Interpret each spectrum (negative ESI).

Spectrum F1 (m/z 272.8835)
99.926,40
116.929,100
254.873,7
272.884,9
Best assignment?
Reads as inorganic or metal-containing ion. This scan alone may not settle the call. Estimated probability 0.78. RT = 810 s Energy setting: 77.

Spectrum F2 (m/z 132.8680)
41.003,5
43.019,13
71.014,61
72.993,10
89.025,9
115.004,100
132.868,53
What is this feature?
No confident formula. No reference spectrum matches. The spectrum may be mixed. RT = 810 s Energy setting: 77.

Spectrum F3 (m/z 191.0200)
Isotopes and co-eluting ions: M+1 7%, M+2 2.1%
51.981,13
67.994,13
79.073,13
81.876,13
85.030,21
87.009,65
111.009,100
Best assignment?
[M-H]- of C6H8O7; probably Citric acid, O=C(O)CC(O)(CC(=O)O)C(=O)O or a near isomer. Estimated probability 0.71. RT = 811 s Energy setting: 77.
Candidates for C6H8O7 [M-H]-, with the chance of each: Citric acid, O=C(O)CC(O)(CC(=O)O)C(=O)O: 43%; not listed: 57%

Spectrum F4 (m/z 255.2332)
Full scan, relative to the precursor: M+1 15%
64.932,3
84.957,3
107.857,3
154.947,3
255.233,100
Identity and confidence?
Composition C16H31O2-; not identified further. RT = 811 s Energy setting: 77.

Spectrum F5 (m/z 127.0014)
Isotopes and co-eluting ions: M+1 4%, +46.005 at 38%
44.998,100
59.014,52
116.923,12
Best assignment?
Likely salt cluster ion: C3H4O4Na-. This scan alone may not settle the call. Estimated probability 0.95. RT = 811 s Energy setting: 77.

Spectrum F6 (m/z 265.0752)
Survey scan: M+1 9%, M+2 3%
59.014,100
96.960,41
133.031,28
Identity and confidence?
Ion formula probably C10H17O6S-. This scan alone may not settle the call. Estimated probability 0.87. RT = 812 s Energy setting: 77.

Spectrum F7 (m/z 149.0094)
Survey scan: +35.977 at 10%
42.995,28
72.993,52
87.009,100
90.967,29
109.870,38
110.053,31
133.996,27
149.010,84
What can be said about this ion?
[M-H]- of C4H6O6; best candidate, uncertain: Tartaric acid, O=C(O)C(O)C(O)C(=O)O. RT = 812 s Energy setting: 77.

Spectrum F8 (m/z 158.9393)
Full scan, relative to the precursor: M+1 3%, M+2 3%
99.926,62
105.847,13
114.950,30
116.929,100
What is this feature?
Reads as metal adduct ion. Estimated probability 0.82. RT = 813 s Energy setting: 77.

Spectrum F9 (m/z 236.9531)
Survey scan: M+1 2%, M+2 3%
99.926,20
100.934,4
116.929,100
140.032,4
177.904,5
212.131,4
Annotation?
Reads as inorganic or metal-containing ion. This scan alone may not settle the call. Estimated probability 0.78. RT = 813 s Energy setting: 77.

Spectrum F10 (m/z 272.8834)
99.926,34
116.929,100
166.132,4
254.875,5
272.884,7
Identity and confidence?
Reads as inorganic or metal-containing ion. This scan alone may not settle the call. Estimated probability 0.78. RT = 813 s Energy setting: 77.

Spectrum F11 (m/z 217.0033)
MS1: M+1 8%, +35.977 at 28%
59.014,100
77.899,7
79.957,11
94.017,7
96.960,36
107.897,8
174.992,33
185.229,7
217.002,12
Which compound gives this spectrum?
Precursor loses C2H2O to 174.992. No confident formula. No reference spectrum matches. RT = 813 s Energy setting: 77.

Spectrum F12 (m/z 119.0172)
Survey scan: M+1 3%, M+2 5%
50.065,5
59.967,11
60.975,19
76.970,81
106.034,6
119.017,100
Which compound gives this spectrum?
Precursor loses C3H6 to 76.970. Ion formula probably C4H7O2S-. Class: Sulfonyls. Estimated probability 0.51. RT = 813 s Energy setting: 77.

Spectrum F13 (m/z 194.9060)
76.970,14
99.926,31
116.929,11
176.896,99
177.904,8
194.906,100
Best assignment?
Reads as inorganic or metal-containing ion. Estimated probability 0.80. RT = 814 s Energy setting: 77.

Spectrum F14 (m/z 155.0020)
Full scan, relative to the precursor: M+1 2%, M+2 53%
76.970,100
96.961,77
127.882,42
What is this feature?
Ion formula probably C3H7O5S-. Estimated probability 0.88. RT = 814 s Energy setting: 77.
Candidates for C3H8O5S [M-H]-, with the chance of each: 2-hydroxypropan-2-yl hydrogen sulfate, CC(C)(O)OS(=O)(=O)O: 8%; 1-(trioxidanylperoxysulfanyl)propane, CCCSOOOOO: 5%; not listed: 87%

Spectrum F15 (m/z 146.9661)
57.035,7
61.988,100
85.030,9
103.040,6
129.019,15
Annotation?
No confident formula. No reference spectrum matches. RT = 814 s Energy setting: 77.

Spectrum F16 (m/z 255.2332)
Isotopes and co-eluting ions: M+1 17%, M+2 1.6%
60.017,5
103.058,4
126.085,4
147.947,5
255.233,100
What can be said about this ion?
Composition C16H31O2-; not identified further. RT = 815 s Energy setting: 77.

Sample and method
Acquired on: Thermo Orbitrap Exploris 240
Preparation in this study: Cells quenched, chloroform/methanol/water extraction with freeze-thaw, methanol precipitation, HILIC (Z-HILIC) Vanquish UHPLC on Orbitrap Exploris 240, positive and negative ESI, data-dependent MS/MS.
Run type: pooled QC
Run details: material: Bacterial cells
Project: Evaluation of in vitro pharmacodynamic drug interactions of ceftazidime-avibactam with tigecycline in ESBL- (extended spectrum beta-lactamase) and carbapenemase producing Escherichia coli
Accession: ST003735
